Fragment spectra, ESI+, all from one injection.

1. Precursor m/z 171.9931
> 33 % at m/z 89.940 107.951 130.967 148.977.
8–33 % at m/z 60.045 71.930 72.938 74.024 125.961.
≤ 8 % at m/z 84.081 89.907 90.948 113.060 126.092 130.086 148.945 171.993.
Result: Reads as inorganic or metal-containing ion. Confidence 0.80. tR 35 s.

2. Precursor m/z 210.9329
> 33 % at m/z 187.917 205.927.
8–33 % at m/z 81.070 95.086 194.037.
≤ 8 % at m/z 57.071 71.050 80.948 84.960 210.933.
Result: Reads as iron adduct ion (FeC7H2NO2Na+). This scan alone may not settle the call. Confidence 0.88. tR 36 s.

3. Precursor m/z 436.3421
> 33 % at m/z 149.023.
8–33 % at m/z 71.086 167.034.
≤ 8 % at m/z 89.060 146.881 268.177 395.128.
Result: Likely formula C26H42O4 ([M+NH4]+, ion C26H46NO4+). Likely class: Benzene and substituted derivatives. Confidence 0.81. tR 36 s.
Peak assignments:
m/z 71.086 C5H11+
m/z 149.023 C8H5O3+
m/z 167.034 C8H7O4+
Possible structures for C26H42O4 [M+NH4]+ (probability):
Dinonyl phthalate, CCCCCCCCCOC(=O)c1ccccc1C(=O)OCCCCCCCCC 10%
dinonan-2-yl benzene-1,3-dicarboxylate, CCCCCCCC(C)OC(=O)c1cccc(C(=O)OC(C)CCCCCCC)c1 3%
Di(2,6-dimethyl-4-heptyl) phthalate, CC(C)CC(CC(C)C)OC(=O)c1ccccc1C(=O)OC(CC(C)C)CC(C)C 3%
not listed 84%

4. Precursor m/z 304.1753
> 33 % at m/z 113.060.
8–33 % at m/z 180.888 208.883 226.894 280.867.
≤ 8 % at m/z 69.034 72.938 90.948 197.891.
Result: [M+NH4]+ of C14H22O6, probably C=C(C)C(=O)OCCOCCOCCOC(=O)C(=C)C. Confidence 0.74. tR 36 s.
Peak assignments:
m/z 69.034 C4H5O+ from *C(=O)C(=C)C
m/z 113.060 C6H9O2+ from *CCOC(=O)C(=C)C
Possible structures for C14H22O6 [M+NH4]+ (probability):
C=C(C)C(=O)OCCOCCOCCOC(=O)C(=C)C 74%
not listed 26%

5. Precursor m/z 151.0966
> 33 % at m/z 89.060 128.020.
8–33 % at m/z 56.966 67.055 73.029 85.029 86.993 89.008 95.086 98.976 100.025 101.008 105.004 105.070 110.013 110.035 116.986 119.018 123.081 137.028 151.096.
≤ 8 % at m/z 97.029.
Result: [M+H]+ of C6H14O4, probably Triethylene glycol, OCCOCCOCCO. Some main peaks are unassigned, so the spectrum may be mixed. tR 36 s.

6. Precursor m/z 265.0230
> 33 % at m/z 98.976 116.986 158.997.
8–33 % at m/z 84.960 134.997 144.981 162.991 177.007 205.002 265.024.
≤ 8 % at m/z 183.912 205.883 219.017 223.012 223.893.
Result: Reads as calcium adduct ion (CaC7H13O8+). Confidence 0.92. tR 37 s.

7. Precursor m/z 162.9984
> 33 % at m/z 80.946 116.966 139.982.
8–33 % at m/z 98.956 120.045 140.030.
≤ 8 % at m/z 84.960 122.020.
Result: Reads as inorganic or metal-containing ion. Confidence 0.80. tR 39 s.

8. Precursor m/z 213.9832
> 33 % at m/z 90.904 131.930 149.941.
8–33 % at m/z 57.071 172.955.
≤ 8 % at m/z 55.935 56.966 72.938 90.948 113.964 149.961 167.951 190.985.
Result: Reads as inorganic or metal-containing ion. Confidence 0.80. tR 39 s.

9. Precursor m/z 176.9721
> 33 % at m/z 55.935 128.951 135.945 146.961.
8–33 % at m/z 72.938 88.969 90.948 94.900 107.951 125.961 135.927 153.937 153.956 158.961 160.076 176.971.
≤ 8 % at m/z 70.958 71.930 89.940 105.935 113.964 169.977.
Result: Reads as inorganic or metal-containing ion. Confidence 0.80. tR 42 s.

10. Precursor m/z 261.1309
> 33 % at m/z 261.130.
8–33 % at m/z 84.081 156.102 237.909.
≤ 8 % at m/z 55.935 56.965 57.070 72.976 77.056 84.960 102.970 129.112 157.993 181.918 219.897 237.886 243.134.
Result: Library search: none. No formula scored well. Low-mass fragments fit 84.081 C5H10N+, 57.070 C4H9+. Possible markers: 84.081 (lysine or pipecolate immonium). tR 42 s.

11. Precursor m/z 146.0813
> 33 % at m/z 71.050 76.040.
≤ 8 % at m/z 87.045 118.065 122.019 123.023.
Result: [M+H]+ of C6H11NO3; best candidate, uncertain: N-Isobutyrylglycine, CC(C)C(=O)NCC(=O)O. Likely class: Carboxylic acids and derivatives. Confidence 0.66. tR 43 s.
Peak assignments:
m/z 71.050 C4H7O+ (loss of C2H5NO2)
m/z 76.040 C2H6NO2+ (loss of C4H6O)
m/z 87.045 C4H7O2+ (loss of C2H5NO)
Possible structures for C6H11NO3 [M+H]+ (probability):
N-Isobutyrylglycine, CC(C)C(=O)NCC(=O)O 66%
N-butyrylglycine, CCCC(=O)NCC(=O)O 11%
not listed 23%

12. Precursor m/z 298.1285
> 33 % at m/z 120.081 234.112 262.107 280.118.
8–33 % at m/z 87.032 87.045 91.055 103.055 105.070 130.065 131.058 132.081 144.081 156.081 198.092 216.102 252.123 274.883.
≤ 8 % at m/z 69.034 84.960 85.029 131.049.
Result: Likely formula C14H19NO6 ([M+H]+, ion C14H20NO6+). Likely class: Carboxylic acids and derivatives. Confidence 0.96. tR 43 s.
Peak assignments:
m/z 85.029 C4H5O2+
m/z 87.045 C4H7O2+
m/z 91.055 C7H7+
m/z 103.055 C8H7+ (loss of C6H13NO6)
m/z 105.070 C8H9+ (loss of C6H11NO6)
m/z 120.081 C8H10N+ (loss of C6H10O6)
m/z 130.065 C9H8N+ (loss of C5H12O6)
m/z 132.081 C9H10N+ (loss of C5H10O6)
m/z 144.081 C10H10N+ (loss of C4H10O6)
m/z 156.081 C11H10N+ (loss of C3H10O6)
m/z 198.092 C13H12NO+ (loss of CH8O5)
m/z 216.102 C13H14NO2+ (loss of CH6O4)
m/z 234.112 C13H16NO3+ (loss of CH2O2 + H2O)
m/z 252.123 C13H18NO4+ (loss of CH2O2)
m/z 262.107 C14H16NO4+ (loss of 2 H2O)
Possible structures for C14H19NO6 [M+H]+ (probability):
O=C(O)C(Cc1ccccc1)NCC1(O)OCC(O)C1O 24%
O=C(O)C(Cc1ccccc1)NCC(=O)C(O)C(O)CO 19%
not listed 57%

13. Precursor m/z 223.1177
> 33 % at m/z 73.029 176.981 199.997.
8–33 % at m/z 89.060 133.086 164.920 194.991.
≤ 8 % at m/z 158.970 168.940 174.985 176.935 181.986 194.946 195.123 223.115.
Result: Composition C9H19O6+; not identified further. Some main peaks are unassigned, so the spectrum may be mixed. tR 43 s.

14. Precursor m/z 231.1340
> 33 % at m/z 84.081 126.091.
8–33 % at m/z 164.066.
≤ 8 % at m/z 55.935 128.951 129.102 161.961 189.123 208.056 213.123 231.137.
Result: [M+H]+ of C10H18N2O4, probably N,N'-Diacetyl-lysine, CC(=O)NCCCCC(NC(C)=O)C(=O)O. Likely class: Carboxylic acids and derivatives. Confidence 0.76. tR 44 s.
Peak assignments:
m/z 84.081 C5H10N+ (loss of C5H9NO4)
m/z 126.091 C7H12NO+ (loss of C3H7NO3)
m/z 189.123 C8H17N2O3+ (loss of C2H2O)
m/z 231.137 C10H19N2O4+ precursor
Possible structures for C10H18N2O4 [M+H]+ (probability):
N,N'-Diacetyl-lysine, CC(=O)NCCCCC(NC(C)=O)C(=O)O 76%
not listed 24%

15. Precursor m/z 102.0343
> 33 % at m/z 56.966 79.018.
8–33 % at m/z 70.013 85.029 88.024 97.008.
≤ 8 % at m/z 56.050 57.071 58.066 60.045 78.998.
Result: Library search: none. No formula scored well. tR 45 s.

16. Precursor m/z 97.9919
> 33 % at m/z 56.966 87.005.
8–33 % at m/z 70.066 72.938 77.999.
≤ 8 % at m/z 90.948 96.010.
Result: Reads as magnesium adduct ion (MgC2H4NS+). Confidence 0.91. tR 45 s.

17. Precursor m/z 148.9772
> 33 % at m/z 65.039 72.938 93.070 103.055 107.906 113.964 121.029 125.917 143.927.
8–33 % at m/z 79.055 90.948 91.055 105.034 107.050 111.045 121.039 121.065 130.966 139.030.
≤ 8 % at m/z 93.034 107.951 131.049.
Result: Reads as inorganic or metal-containing ion. Confidence 0.80. tR 45 s.

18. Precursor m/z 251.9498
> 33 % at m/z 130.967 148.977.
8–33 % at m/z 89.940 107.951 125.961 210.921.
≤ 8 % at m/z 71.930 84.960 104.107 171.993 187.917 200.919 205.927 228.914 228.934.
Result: Reads as inorganic or metal-containing ion. Confidence 0.80. tR 45 s.

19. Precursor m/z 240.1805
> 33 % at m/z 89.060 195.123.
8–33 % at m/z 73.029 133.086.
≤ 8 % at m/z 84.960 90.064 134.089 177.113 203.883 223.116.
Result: [M+NH4]+ of C10H22O5; best candidate, uncertain: 3,6,9,12-Tetraoxatetradecan-1-ol, CCOCCOCCOCCOCCO. Likely class: Organooxygen compounds. Confidence 0.68. tR 46 s.
Peak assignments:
m/z 73.029 C3H5O2+ (loss of C7H21NO3)
m/z 89.060 C4H9O2+ (loss of C6H17NO3)
m/z 177.113 C8H17O4+ (loss of C2H9NO)
m/z 195.123 C8H19O5+ (loss of C2H7N)
Possible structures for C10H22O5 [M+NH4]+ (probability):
3,6,9,12-Tetraoxatetradecan-1-ol, CCOCCOCCOCCOCCO 68%
not listed 32%

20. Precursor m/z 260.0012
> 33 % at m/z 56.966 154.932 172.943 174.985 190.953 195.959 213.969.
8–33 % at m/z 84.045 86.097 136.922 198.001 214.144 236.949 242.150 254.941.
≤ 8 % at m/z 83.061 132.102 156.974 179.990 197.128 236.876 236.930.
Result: Reads as inorganic or metal-containing ion. Confidence 0.80. tR 46 s.

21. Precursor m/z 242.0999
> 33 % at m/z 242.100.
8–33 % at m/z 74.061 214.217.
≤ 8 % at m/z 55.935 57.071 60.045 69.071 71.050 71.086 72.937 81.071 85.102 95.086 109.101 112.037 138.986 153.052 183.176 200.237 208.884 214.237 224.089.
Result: Composition C9H17NNaO5+; not identified further. tR 47 s.

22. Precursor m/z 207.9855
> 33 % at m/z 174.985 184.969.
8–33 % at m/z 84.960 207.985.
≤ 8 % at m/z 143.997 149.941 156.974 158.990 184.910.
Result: Reads as inorganic or metal-containing ion. Confidence 0.80. tR 48 s.

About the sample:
Acquired on: Q Exactive
Preparation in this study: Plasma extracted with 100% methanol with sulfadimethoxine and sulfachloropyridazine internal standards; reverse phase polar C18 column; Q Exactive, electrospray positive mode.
Run type: pooled QC
Method: polar C18, positive mode, Q Exactive
Study: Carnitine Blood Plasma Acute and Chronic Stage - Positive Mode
